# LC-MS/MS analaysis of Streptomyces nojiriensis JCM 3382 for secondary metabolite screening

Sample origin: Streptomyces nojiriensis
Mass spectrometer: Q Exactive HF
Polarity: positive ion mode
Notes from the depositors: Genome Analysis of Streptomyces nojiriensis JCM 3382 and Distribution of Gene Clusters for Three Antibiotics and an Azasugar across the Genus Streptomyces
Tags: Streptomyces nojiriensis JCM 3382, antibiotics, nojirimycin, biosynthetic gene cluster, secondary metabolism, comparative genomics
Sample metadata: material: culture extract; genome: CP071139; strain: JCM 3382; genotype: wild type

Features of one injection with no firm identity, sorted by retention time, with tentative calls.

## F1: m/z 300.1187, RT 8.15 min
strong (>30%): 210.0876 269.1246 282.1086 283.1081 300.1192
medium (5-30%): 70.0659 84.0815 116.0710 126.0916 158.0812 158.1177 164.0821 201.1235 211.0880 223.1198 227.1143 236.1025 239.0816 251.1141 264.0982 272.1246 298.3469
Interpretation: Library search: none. Formula: undetermined. Neutral losses: H2O to 282.1086, CO to 272.1246, 2 H2O to 264.0982, CH2O2 + H2O to 236.1025. Fragments with one fitting formula: 164.0821 C8H10N3O+, 158.1177 C8H16NO2+, 126.0916 C7H12NO+, 116.0710 C5H10NO2+, 84.0815 C5H10N+.

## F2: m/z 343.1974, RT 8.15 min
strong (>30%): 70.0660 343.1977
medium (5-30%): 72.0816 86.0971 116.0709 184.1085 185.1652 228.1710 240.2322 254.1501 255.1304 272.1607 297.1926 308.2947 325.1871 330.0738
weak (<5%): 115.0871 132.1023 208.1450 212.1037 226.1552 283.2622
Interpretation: Best ion formula, uncertain: C15H27N4O5+. (p = 0.83).
Peaks:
- 343.1977 C15H27N4O5+ precursor
- 297.1926 C14H25N4O3+ (loss of CH2O2)
- 272.1607 C12H22N3O4+ (loss of C3H5NO)
- 254.1501 C12H20N3O3+ (loss of C3H7NO2)
- 228.1710 C11H22N3O2+
- 226.1552 C11H20N3O2+
- 212.1037 C9H14N3O3+
- 208.1450 C11H18N3O+
- 185.1652 C10H21N2O+
- 184.1085 C8H14N3O2+
- 132.1023 C6H14NO2+
- 116.0709 C5H10NO2+
- 115.0871 C5H11N2O+
- 86.0971 C5H12N+
- 72.0816 C4H10N+
- 70.0660 C4H8N+

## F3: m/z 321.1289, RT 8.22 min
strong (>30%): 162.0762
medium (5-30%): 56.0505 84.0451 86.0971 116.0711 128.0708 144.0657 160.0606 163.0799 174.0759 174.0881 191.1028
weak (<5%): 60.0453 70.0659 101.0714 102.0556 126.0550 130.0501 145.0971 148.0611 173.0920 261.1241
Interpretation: Ion C12H21N2O8+, likely [M+H]+ of C12H20N2O8; structure open. (p = 0.82).
Peaks:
- 191.1028 C7H15N2O4+
- 174.0759 C7H12NO4+
- 162.0762 C6H12NO4+
- 160.0606 C6H10NO4+
- 144.0657 C6H10NO3+
- 130.0501 C5H8NO3+
- 128.0708 C6H10NO2+
- 126.0550 C6H8NO2+
- 116.0711 C5H10NO2+
- 102.0556 C4H8NO2+
- 101.0714 C4H9N2O+
- 86.0971 C5H12N+
- 84.0451 C4H6NO+
- 56.0505 C3H6N+

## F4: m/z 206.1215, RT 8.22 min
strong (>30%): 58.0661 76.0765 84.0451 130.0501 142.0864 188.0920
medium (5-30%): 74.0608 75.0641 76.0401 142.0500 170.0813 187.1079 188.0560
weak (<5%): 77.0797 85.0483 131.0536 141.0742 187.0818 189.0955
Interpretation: Ion C8H17N2O4+, likely [M+H]+ of C8H16N2O4; structure open. What was isolated is the M+1 isotope of that ion. (p = 0.93)

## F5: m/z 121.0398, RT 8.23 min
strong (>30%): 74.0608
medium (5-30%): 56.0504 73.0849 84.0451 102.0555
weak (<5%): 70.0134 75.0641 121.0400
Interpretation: Best ion formula, uncertain: C6H5N2O+. This ion alone may not settle the call. Some main peaks are unassigned, so the spectrum may be mixed.

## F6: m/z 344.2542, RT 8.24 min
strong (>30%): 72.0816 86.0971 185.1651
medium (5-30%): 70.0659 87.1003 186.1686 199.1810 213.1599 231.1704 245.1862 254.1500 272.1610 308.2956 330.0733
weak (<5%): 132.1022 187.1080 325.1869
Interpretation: [M+H]+ of C17H33N3O4; a weak lead is Val-Leu-Ile, CCC(C)C(NC(=O)C(CC(C)C)NC(=O)C(N)C(C)C)C(=O)O or something close to it. Likely class: Polypeptides. (p = 0.51).
Chance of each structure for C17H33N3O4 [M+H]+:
- Val-Ile-Ile, CCC(C)C(NC(=O)C(NC(=O)C(N)C(C)C)C(C)CC)C(=O)O: 0.06
- Val-Ile-Leu, CCC(C)C(NC(=O)C(N)C(C)C)C(=O)NC(CC(C)C)C(=O)O: 0.04
- Val-Leu-Ile, CCC(C)C(NC(=O)C(CC(C)C)NC(=O)C(N)C(C)C)C(=O)O: 0.03
- something else: 0.87
Peaks:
- 272.1610 C12H22N3O4+ (loss of C5H12)
- 245.1862 C12H25N2O3+ (loss of C5H9NO)
- 231.1704 C11H23N2O3+
- 213.1599 C11H21N2O2+
- 199.1810 C11H23N2O+
- 185.1651 C10H21N2O+
- 86.0971 C5H12N+
- 72.0816 C4H10N+
- 70.0659 C4H8N+

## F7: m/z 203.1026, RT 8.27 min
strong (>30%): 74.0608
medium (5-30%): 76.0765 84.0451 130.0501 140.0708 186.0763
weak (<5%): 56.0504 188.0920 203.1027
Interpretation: Ion C8H15N2O4+, likely [M+H]+ of C8H14N2O4; structure open. (p = 0.88).
Chance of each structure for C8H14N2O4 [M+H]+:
- 2-amino-5-oxo-5-(2-oxopropylamino)pentanoic acid, CC(=O)CNC(=O)CCC(N)C(=O)O: 0.32
- Coprine, NC(CCC(=O)NC1(O)CC1)C(=O)O: 0.09
- something else: 0.59
Peaks:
- 203.1027 C8H15N2O4+ precursor
- 186.0763 C8H12NO4+ (loss of NH3)
- 140.0708 C7H10NO2+ (loss of CH5NO2)
- 130.0501 C5H8NO3+ (loss of C3H7NO)
- 84.0451 C4H6NO+
- 76.0765 C3H10NO+
- 74.0608 C3H8NO+
- 56.0504 C3H6N+

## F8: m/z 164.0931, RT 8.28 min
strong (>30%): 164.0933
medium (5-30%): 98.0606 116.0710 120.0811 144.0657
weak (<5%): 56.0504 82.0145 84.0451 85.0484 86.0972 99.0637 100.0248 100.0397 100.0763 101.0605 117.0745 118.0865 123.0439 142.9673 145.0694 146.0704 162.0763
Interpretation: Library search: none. Formula: undetermined. Fragments with one fitting formula: 120.0811 C8H10N+, 118.0865 C5H12NO2+, 116.0710 C5H10NO2+, 101.0605 C5H9O2+, 100.0763 C5H10NO+, 98.0606 C5H8NO+, 86.0972 C5H12N+. Commonly read as 120.0811 (phenylalanine immonium), though other structures fit.

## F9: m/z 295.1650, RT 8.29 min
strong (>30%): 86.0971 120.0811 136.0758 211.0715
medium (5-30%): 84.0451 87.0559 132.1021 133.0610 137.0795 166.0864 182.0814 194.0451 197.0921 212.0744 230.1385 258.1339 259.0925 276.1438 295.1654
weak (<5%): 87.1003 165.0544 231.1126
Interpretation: Likely H-Leu-Tyr-OH, CC(C)CC(N)C(=O)NC(Cc1ccc(O)cc1)C(=O)O or a close isomer (C15H22N2O4, [M+H]+). Likely class: Carboxylic acids and derivatives. (p = 0.81).
Peaks:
- 295.1654 C15H23N2O4+ precursor
- 231.1126 C13H15N2O2+ (loss of C2H8O2)
- 211.0715 C9H11N2O4+ (loss of C6H12)
- 197.0921 C9H13N2O3+ (loss of C6H10O)
- 194.0451 C9H8NO4+
- 182.0814 C9H12NO3+
- 166.0864 C9H12NO2+
- 165.0544 C9H9O3+
- 136.0758 C8H10NO+
- 133.0610 C4H9N2O3+
- 132.1021 C6H14NO2+
- 120.0811 C8H10N+
- 87.0559 C3H7N2O+
- 86.0971 C5H12N+
- 84.0451 C4H6NO+

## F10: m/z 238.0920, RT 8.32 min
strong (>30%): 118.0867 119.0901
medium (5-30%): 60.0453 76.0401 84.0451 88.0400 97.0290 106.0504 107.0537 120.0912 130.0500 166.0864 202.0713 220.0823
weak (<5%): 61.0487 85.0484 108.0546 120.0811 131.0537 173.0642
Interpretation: Ion C8H16NO7+, likely [M+H]+ of C8H15NO7; structure open. (p = 0.82).
Peaks:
- 220.0823 C8H14NO6+ (loss of H2O)
- 202.0713 C8H12NO5+ (loss of 2 H2O)
- 130.0500 C5H8NO3+
- 118.0867 C5H12NO2+
- 106.0504 C3H8NO3+
- 97.0290 C5H5O2+
- 88.0400 C3H6NO2+
- 84.0451 C4H6NO+
- 76.0401 C2H6NO2+
- 60.0453 C2H6NO+

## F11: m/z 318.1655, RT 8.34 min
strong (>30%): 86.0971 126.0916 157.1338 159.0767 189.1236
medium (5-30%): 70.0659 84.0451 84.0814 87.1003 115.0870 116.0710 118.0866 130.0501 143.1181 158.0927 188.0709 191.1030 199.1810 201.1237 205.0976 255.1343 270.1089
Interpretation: Ion C13H24N3O6+, likely [M+H]+ of C13H23N3O6; structure open. This scan alone may not settle the call. (p = 0.88).
Chance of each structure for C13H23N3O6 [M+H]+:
- Leu-Gly-Glu, CC(C)CC(N)C(=O)NCC(=O)NC(CCC(=O)O)C(=O)O: 0.04
- Gly-Ile-Glu, CCC(C)C(NC(=O)CN)C(=O)NC(CCC(=O)O)C(=O)O: 0.03
- Ala-Val-Glu, CC(N)C(=O)NC(C(=O)NC(CCC(=O)O)C(=O)O)C(C)C: 0.03
- Gly-Leu-Glu, CC(C)CC(NC(=O)CN)C(=O)NC(CCC(=O)O)C(=O)O: 0.03
- something else: 0.87
Peaks:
- 270.1089 C11H16N3O5+ (loss of C2H8O)
- 255.1343 C12H19N2O4+ (loss of CH5NO2)
- 205.0976 C11H13N2O2+
- 201.1237 C9H17N2O3+
- 199.1810 C11H23N2O+
- 191.1030 C7H15N2O4+
- 189.1236 C8H17N2O3+
- 188.0709 C11H10NO2+
- 159.0767 C6H11N2O3+
- 158.0927 C6H12N3O2+
- 157.1338 C8H17N2O+
- 143.1181 C7H15N2O+
- 130.0501 C5H8NO3+
- 126.0916 C7H12NO+
- 118.0866 C5H12NO2+
- 116.0710 C5H10NO2+
- 115.0870 C5H11N2O+
- 86.0971 C5H12N+
- 84.0814 C5H10N+
- 84.0451 C4H6NO+
- 70.0659 C4H8N+

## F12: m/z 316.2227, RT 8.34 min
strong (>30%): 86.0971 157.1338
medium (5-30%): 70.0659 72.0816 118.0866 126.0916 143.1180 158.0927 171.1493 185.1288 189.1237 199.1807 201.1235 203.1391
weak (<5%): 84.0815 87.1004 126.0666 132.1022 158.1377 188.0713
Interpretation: [M+H]+ of C15H29N3O4; a weak lead is Ala-Leu-Ile, CCC(C)C(NC(=O)C(CC(C)C)NC(=O)C(C)N)C(=O)O or something close to it. (p = 0.50).
Peaks:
- 203.1391 C9H19N2O3+
- 201.1235 C9H17N2O3+
- 199.1807 C11H23N2O+
- 189.1237 C8H17N2O3+
- 185.1288 C9H17N2O2+
- 171.1493 C9H19N2O+
- 158.0927 C6H12N3O2+
- 157.1338 C8H17N2O+
- 143.1180 C7H15N2O+
- 132.1022 C6H14NO2+
- 126.0916 C7H12NO+
- 118.0866 C5H12NO2+
- 86.0971 C5H12N+
- 72.0816 C4H10N+
- 70.0659 C4H8N+

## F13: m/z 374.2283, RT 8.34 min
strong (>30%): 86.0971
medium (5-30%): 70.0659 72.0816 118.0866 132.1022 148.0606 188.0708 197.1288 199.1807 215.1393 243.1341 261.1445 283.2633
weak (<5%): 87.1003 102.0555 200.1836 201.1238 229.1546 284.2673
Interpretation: Ion C17H32N3O6+, likely [M+H]+ of C17H31N3O6; structure open. (p = 1.00).
Chance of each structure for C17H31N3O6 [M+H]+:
- Leu-Leu-Glu, CC(C)CC(N)C(=O)NC(CC(C)C)C(=O)NC(CCC(=O)O)C(=O)O: 0.07
- Ile-Ile-Glu, CCC(C)C(N)C(=O)NC(C(=O)NC(CCC(=O)O)C(=O)O)C(C)CC: 0.05
- Ile-Glu-Ile, CCC(C)C(N)C(=O)NC(CCC(=O)O)C(=O)NC(C(=O)O)C(C)CC: 0.03
- Ile-Leu-Glu, CCC(C)C(N)C(=O)NC(CC(C)C)C(=O)NC(CCC(=O)O)C(=O)O: 0.03
- something else: 0.82
Peaks:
- 261.1445 C11H21N2O5+
- 243.1341 C11H19N2O4+
- 229.1546 C11H21N2O3+
- 215.1393 C10H19N2O3+
- 201.1238 C9H17N2O3+
- 199.1807 C11H23N2O+
- 197.1288 C10H17N2O2+
- 188.0708 C11H10NO2+
- 148.0606 C5H10NO4+
- 132.1022 C6H14NO2+
- 118.0866 C5H12NO2+
- 86.0971 C5H12N+
- 72.0816 C4H10N+
- 70.0659 C4H8N+

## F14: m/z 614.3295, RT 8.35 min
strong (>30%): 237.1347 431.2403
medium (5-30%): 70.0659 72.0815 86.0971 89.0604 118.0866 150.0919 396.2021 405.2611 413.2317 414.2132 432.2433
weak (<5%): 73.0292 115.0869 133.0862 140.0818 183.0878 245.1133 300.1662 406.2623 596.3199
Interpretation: Best ion formula, uncertain: C30H44N7O7+. (p = 0.53).
Peaks:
- 596.3199 C30H42N7O6+ (loss of H2O)
- 431.2403 C21H31N6O4+
- 413.2317 C21H29N6O3+
- 245.1133 C10H17N2O5+
- 150.0919 C9H12NO+
- 140.0818 C6H10N3O+
- 118.0866 C5H12NO2+
- 115.0869 C5H11N2O+
- 86.0971 C5H12N+
- 73.0292 C3H5O2+
- 72.0815 C4H10N+
- 70.0659 C4H8N+

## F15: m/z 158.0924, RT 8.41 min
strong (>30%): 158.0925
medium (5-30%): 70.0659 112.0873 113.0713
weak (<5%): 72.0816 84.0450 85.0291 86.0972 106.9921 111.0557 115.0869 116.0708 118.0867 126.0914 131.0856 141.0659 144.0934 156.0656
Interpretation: Ion C6H12N3O2+, likely [M+H]+ of C6H11N3O2; structure open. (p = 0.73).
Chance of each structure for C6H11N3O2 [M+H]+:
- NC1=NCCCC(C(=O)O)N1: 0.16
- 2-amino-3-(4,5-dihydro-1H-imidazol-5-yl)propanoic acid, NC(CC1CN=CN1)C(=O)O: 0.05
- something else: 0.79
Peaks:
- 158.0925 C6H12N3O2+ precursor
- 141.0659 C6H9N2O2+ (loss of NH3)
- 118.0867 C5H12NO2+ (loss of CN2)
- 116.0708 C5H10NO2+ (loss of CH2N2)
- 115.0869 C5H11N2O+ (loss of HNCO)
- 113.0713 C5H9N2O+ (loss of CH3NO)
- 112.0873 C5H10N3+ (loss of CH2O2)
- 86.0972 C5H12N+ (loss of CN2O2)
- 84.0450 C4H6NO+ (loss of C2H6N2O)
- 72.0816 C4H10N+ (loss of C2H2N2O2)
- 70.0659 C4H8N+ (loss of C2H4N2O2)

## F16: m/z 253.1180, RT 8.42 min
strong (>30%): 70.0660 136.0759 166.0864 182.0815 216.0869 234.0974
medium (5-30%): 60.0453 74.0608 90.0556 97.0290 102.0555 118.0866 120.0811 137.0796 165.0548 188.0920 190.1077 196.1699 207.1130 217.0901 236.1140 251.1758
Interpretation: Best ion formula, uncertain: C12H17N2O4+. This spectrum alone may not be enough to confirm it. (p = 0.68).
Chance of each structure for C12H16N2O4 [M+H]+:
- CC(N)C(=O)NC(Cc1ccc(O)cc1)C(=O)O: 0.30
- CNCC(=O)NC(Cc1ccc(O)cc1)C(=O)O: 0.05
- H-Beta-Ala-Tyr-OH, NCCC(=O)NC(Cc1ccc(O)cc1)C(=O)O: 0.03
- something else: 0.62
Peaks:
- 207.1130 C11H15N2O2+ (loss of CH2O2)
- 188.0920 C8H14NO4+ (loss of C4H3N)
- 182.0815 C9H12NO3+ (loss of C3H5NO)
- 166.0864 C9H12NO2+ (loss of C3H5NO2)
- 165.0548 C9H9O3+ (loss of C3H8N2O)
- 136.0759 C8H10NO+
- 120.0811 C8H10N+
- 118.0866 C5H12NO2+
- 102.0555 C4H8NO2+
- 97.0290 C5H5O2+
- 90.0556 C3H8NO2+
- 74.0608 C3H8NO+
- 70.0660 C4H8N+
- 60.0453 C2H6NO+

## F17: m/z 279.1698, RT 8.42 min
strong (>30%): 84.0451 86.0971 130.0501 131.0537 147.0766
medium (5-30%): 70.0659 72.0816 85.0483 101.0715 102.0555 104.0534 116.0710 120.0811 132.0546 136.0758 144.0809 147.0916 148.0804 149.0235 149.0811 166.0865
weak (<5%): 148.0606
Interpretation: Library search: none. Formula: undetermined. Fragments with one fitting formula: 149.0235 C8H5O3+, 147.0766 C5H11N2O3+, 144.0809 C10H10N+, 136.0758 C8H10NO+, 130.0501 C5H8NO3+, 120.0811 C8H10N+, 116.0710 C5H10NO2+, 102.0555 C4H8NO2+, 101.0715 C4H9N2O+, 86.0971 C5H12N+, 84.0451 C4H6NO+. Commonly read as 149.0235 (phthalate), 120.0811 (phenylalanine immonium), 86.0971 (leucine or isoleucine immonium), though other structures fit.

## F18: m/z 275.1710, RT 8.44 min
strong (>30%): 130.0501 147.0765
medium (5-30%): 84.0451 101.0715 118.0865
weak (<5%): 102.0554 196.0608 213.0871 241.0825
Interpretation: Best ion formula, uncertain: C11H23N4O4+. (p = 0.62).
Peaks:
- 147.0765 C5H11N2O3+
- 130.0501 C5H8NO3+
- 118.0865 C5H12NO2+
- 101.0715 C4H9N2O+
- 84.0451 C4H6NO+

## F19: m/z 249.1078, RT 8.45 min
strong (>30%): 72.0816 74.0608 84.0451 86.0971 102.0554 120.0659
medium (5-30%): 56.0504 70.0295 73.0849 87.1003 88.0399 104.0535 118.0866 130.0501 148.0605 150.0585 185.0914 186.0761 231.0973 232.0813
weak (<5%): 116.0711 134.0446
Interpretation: Best ion formula, uncertain: C9H17N2O6+. This spectrum alone may not be enough to confirm it. (p = 0.56).
Chance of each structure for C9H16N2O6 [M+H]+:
- gamma-glutamylthreonine, CC(O)C(NC(=O)CCC(N)C(=O)O)C(=O)O: 0.32
- something else: 0.68
Peaks:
- 186.0761 C8H12NO4+ (loss of CH5NO2)
- 148.0605 C5H10NO4+
- 134.0446 C4H8NO4+
- 130.0501 C5H8NO3+
- 120.0659 C4H10NO3+
- 118.0866 C5H12NO2+
- 116.0711 C5H10NO2+
- 102.0554 C4H8NO2+
- 88.0399 C3H6NO2+
- 86.0971 C5H12N+
- 84.0451 C4H6NO+
- 74.0608 C3H8NO+
- 72.0816 C4H10N+
- 70.0295 C3H4NO+
- 56.0504 C3H6N+

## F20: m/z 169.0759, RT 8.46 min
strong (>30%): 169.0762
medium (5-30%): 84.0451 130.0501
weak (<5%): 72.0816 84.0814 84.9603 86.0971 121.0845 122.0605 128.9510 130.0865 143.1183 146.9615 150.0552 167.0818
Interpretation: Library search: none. Formula: undetermined. Fragments with one fitting formula: 86.0971 C5H12N+.

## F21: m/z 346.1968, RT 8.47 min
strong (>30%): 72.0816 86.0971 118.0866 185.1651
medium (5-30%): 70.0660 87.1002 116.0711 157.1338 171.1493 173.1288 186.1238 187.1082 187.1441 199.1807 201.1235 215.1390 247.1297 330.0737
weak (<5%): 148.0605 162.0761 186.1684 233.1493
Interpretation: Ion C15H28N3O6+, likely [M+H]+ of C15H27N3O6; structure open. Likely class: Polypeptides. (p = 0.88).
Peaks:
- 247.1297 C10H19N2O5+ (loss of C5H9NO)
- 215.1390 C10H19N2O3+
- 201.1235 C9H17N2O3+
- 199.1807 C11H23N2O+
- 187.1441 C9H19N2O2+
- 187.1082 C8H15N2O3+
- 186.1238 C8H16N3O2+
- 185.1651 C10H21N2O+
- 173.1288 C8H17N2O2+
- 171.1493 C9H19N2O+
- 162.0761 C6H12NO4+
- 157.1338 C8H17N2O+
- 118.0866 C5H12NO2+
- 116.0711 C5H10NO2+
- 86.0971 C5H12N+
- 72.0816 C4H10N+
- 70.0660 C4H8N+

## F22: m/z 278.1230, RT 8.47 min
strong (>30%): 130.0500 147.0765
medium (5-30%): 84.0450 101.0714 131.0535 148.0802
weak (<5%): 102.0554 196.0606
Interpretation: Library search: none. Formula: undetermined. Fragments with one fitting formula: 147.0765 C5H11N2O3+, 130.0500 C5H8NO3+, 101.0714 C4H9N2O+, 84.0450 C4H6NO+. Commonly read as 84.0450 (glutamate or glutamine fragment), though other structures fit.
